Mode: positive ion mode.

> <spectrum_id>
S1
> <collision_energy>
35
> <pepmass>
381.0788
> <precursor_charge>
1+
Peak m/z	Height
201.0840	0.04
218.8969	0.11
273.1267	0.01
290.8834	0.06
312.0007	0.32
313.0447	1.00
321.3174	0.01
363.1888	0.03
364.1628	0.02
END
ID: Likely inorganic or metal-containing ion. This scan alone may not settle the call. Confidence 0.78. tR 6.3 min.

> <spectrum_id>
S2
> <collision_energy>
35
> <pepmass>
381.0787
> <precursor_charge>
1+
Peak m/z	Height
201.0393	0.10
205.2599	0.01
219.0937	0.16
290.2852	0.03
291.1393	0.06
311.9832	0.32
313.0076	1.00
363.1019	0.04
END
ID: Likely inorganic or metal-containing ion. This scan alone may not settle the call. Confidence 0.78. tR 6.3 min.

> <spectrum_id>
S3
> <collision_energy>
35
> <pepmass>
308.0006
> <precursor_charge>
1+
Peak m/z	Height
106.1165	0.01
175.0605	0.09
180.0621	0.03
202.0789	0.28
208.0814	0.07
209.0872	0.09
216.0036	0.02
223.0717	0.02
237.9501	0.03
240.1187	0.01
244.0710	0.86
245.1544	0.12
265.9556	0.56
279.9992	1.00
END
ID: Likely inorganic or metal-containing ion. This scan alone may not settle the call. Confidence 0.78. tR 6.0 min.

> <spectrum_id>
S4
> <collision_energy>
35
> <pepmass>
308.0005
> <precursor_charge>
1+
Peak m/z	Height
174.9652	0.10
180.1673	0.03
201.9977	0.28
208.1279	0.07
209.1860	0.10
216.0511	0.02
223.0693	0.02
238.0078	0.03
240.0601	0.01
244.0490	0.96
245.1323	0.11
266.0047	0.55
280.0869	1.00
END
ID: Likely inorganic or metal-containing ion. This scan alone may not settle the call. Confidence 0.78. tR 6.1 min.

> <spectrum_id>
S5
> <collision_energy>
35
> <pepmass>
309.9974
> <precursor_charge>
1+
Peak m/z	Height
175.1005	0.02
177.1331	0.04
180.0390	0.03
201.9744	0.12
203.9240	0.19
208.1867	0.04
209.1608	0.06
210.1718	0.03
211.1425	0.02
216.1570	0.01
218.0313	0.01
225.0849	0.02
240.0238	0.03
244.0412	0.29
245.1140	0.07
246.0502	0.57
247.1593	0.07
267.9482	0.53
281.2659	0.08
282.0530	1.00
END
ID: Likely inorganic or metal-containing ion. This scan alone may not settle the call. Confidence 0.78. tR 6.1 min.

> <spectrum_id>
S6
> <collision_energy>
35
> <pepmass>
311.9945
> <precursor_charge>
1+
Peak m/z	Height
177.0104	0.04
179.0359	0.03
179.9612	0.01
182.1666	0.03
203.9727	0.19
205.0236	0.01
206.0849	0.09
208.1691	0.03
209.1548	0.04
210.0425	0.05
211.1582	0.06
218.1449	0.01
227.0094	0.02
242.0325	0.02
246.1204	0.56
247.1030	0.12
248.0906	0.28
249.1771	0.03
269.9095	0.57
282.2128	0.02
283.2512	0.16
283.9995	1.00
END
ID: Likely inorganic or metal-containing ion. This scan alone may not settle the call. Confidence 0.78. tR 6.0 min.

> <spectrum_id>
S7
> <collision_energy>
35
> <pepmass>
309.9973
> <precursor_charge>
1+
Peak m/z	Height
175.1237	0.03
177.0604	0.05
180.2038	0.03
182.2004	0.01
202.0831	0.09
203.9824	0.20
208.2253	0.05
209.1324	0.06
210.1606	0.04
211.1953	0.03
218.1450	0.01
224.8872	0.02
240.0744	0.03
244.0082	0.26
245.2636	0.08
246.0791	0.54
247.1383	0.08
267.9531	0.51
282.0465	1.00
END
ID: Likely inorganic or metal-containing ion. This scan alone may not settle the call. Confidence 0.78. tR 6.0 min.

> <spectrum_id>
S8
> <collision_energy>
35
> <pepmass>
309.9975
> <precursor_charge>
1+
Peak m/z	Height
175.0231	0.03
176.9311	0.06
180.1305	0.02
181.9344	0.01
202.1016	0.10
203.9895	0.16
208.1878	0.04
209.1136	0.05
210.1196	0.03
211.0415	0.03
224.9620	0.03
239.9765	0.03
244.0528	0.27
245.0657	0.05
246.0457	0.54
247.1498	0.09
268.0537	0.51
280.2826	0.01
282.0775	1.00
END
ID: Likely inorganic or metal-containing ion. This scan alone may not settle the call. Confidence 0.78. tR 6.0 min.

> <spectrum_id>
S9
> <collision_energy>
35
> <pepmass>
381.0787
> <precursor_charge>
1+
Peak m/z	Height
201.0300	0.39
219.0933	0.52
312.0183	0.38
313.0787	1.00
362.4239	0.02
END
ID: Likely inorganic or metal-containing ion. This scan alone may not settle the call. Confidence 0.78. tR 6.4 min.

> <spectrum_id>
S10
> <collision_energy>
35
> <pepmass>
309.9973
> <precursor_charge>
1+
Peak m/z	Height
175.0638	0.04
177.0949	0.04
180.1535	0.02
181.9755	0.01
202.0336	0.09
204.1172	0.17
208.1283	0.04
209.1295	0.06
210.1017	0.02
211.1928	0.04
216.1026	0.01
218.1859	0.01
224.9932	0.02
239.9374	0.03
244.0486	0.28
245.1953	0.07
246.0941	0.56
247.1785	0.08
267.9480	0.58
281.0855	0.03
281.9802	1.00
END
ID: Likely inorganic or metal-containing ion. This scan alone may not settle the call. Confidence 0.78. tR 6.1 min.

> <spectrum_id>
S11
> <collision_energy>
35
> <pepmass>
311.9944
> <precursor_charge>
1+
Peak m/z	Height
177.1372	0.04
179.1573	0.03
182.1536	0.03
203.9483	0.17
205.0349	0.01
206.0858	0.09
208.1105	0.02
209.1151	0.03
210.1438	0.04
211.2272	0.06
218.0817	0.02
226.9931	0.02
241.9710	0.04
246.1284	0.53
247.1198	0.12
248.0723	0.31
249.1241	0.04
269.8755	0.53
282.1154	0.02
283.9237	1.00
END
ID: Likely inorganic or metal-containing ion. This scan alone may not settle the call. Confidence 0.78. tR 6.0 min.

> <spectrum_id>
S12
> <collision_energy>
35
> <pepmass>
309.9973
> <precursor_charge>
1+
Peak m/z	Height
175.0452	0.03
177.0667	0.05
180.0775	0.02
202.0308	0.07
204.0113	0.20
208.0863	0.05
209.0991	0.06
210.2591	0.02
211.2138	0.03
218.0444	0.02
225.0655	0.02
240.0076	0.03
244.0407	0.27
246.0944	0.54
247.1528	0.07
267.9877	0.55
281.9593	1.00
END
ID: Likely inorganic or metal-containing ion. This scan alone may not settle the call. Confidence 0.78. tR 6.0 min.

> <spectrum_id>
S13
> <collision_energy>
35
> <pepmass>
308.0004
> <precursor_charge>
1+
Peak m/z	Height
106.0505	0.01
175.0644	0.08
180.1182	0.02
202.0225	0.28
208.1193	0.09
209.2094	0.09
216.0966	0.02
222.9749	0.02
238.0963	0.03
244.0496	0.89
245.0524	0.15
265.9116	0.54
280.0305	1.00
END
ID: Likely inorganic or metal-containing ion. This scan alone may not settle the call. Confidence 0.78. tR 6.0 min.

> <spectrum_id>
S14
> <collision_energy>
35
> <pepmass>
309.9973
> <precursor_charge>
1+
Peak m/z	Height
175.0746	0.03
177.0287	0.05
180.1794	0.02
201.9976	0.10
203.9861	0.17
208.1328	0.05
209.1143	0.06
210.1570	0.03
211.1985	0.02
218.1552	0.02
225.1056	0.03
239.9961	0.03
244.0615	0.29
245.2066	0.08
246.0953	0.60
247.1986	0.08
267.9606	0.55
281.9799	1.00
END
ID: Likely inorganic or metal-containing ion. This scan alone may not settle the call. Confidence 0.78. tR 5.9 min.

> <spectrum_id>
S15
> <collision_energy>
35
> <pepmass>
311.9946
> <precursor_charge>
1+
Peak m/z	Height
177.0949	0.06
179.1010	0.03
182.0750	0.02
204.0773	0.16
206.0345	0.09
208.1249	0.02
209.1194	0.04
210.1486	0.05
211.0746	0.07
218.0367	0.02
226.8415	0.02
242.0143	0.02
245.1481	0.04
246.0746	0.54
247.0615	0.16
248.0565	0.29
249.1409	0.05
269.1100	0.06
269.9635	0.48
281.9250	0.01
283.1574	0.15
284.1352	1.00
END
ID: Likely inorganic or metal-containing ion. This scan alone may not settle the call. Confidence 0.78. tR 6.1 min.

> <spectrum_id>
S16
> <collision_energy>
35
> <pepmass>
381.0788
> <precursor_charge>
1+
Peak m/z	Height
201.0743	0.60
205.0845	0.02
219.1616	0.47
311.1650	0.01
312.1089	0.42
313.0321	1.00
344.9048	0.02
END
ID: Likely inorganic or metal-containing ion. This scan alone may not settle the call. Confidence 0.78. tR 6.4 min.

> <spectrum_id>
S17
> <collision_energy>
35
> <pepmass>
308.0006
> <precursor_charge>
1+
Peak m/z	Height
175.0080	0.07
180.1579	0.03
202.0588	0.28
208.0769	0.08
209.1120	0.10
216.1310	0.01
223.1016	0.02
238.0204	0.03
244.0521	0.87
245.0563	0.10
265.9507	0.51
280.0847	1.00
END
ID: Likely inorganic or metal-containing ion. This scan alone may not settle the call. Confidence 0.78. tR 6.1 min.

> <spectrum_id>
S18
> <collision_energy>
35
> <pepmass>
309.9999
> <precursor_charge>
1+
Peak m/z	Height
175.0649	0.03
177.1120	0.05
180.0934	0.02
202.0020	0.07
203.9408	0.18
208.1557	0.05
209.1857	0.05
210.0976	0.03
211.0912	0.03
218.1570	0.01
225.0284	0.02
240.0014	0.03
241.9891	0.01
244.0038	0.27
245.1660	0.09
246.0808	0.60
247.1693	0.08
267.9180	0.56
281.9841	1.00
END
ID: Likely inorganic or metal-containing ion. This scan alone may not settle the call. Confidence 0.78. tR 6.1 min.

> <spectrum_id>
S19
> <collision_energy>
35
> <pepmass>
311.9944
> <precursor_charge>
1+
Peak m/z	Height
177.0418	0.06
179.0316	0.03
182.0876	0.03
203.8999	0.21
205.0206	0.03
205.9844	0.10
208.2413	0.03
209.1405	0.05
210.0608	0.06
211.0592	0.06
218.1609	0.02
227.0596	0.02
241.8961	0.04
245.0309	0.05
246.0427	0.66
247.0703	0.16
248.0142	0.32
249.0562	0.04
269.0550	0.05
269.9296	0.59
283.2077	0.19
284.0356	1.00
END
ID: Likely inorganic or metal-containing ion. This scan alone may not settle the call. Confidence 0.78. tR 6.1 min.

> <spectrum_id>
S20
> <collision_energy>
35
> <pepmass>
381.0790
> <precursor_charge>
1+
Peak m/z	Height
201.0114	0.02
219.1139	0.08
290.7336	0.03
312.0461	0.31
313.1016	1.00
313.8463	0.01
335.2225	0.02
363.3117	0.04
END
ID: Likely inorganic or metal-containing ion. This scan alone may not settle the call. Confidence 0.78. tR 6.3 min.

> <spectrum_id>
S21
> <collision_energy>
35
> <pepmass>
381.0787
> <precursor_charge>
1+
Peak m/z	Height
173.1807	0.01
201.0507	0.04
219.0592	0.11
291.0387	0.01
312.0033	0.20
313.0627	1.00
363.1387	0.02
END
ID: Likely inorganic or metal-containing ion. This scan alone may not settle the call. Confidence 0.78. tR 6.3 min.

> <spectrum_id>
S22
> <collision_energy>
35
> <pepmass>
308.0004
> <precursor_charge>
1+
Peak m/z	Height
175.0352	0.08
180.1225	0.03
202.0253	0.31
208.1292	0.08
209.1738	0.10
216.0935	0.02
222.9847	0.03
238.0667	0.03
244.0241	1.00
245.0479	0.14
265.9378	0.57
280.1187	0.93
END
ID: Likely inorganic or metal-containing ion. This scan alone may not settle the call. Confidence 0.78. tR 6.0 min.

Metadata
Species named by the depositors: Brassica oleracea var. capitata
Acquired on: LTQ-FT (Thermo Fisher Scientific)
Sample metadata: organism: Brassica oleracea var. capitata; cultivar: YR Tenkuu; tissue: leaf
Title: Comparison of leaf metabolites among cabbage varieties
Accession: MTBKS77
